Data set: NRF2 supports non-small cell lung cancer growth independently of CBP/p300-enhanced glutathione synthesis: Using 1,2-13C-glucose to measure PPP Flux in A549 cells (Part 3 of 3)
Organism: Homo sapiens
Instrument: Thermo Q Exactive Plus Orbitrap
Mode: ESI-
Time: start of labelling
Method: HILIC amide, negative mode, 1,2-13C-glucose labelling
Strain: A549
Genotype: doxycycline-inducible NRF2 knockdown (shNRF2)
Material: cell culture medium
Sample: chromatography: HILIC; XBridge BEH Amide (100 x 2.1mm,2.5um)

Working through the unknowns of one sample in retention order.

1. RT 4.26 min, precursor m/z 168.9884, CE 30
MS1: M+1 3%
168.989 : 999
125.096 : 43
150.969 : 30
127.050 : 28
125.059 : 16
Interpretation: Likely inorganic or metal-containing ion. A better scan would help confirm this.

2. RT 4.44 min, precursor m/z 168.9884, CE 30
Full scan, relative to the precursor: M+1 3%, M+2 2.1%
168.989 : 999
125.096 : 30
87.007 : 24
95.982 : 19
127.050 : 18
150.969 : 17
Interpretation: Likely inorganic or metal-containing ion. A better scan would help confirm this.

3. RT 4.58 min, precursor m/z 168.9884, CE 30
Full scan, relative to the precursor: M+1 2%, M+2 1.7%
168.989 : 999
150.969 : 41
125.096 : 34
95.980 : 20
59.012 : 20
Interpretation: Likely inorganic or metal-containing ion. A better scan would help confirm this.

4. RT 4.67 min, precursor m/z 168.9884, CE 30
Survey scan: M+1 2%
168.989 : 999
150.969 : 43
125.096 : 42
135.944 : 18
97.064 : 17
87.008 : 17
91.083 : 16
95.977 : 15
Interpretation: Likely inorganic or metal-containing ion.

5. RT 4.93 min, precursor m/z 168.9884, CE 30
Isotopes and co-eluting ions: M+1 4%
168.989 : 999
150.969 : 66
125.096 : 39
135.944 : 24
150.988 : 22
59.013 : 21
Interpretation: Likely inorganic or metal-containing ion.

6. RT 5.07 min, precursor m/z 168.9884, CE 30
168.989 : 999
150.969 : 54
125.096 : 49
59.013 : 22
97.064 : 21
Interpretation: Likely inorganic or metal-containing ion. A better scan would help confirm this.

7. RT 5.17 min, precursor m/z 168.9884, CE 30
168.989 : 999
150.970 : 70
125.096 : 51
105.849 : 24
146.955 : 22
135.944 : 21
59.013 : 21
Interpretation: Likely inorganic or metal-containing ion. A better scan would help confirm this.

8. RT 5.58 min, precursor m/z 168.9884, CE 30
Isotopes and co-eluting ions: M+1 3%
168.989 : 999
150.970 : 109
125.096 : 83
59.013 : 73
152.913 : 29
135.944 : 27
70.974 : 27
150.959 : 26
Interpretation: Likely inorganic or metal-containing ion. A better scan would help confirm this.

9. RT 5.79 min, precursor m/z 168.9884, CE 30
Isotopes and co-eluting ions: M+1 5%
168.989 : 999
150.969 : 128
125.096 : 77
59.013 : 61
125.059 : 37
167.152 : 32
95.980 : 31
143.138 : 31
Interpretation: Likely inorganic or metal-containing ion. A better scan would help confirm this.

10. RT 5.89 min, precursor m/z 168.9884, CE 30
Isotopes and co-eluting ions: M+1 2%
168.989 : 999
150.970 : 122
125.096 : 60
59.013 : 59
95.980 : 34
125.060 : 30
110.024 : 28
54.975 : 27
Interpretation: Likely inorganic or metal-containing ion. A better scan would help confirm this.

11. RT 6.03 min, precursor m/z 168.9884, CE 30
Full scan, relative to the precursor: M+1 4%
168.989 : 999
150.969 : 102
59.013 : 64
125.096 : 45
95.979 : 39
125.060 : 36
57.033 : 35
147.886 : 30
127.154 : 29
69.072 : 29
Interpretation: Likely inorganic or metal-containing ion. A better scan would help confirm this.

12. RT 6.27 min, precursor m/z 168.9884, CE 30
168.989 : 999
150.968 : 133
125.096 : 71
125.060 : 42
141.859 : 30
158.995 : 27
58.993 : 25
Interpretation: Likely inorganic or metal-containing ion.

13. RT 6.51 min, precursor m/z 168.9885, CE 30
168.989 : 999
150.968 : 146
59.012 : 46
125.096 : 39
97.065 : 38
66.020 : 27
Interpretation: Likely inorganic or metal-containing ion. A better scan would help confirm this.

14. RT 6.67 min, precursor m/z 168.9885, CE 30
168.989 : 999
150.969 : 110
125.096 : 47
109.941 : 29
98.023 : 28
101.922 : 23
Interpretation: Likely inorganic or metal-containing ion.

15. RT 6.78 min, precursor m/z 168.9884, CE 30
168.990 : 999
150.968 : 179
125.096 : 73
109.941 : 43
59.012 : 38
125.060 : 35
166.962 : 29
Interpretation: Likely inorganic or metal-containing ion. A better scan would help confirm this.
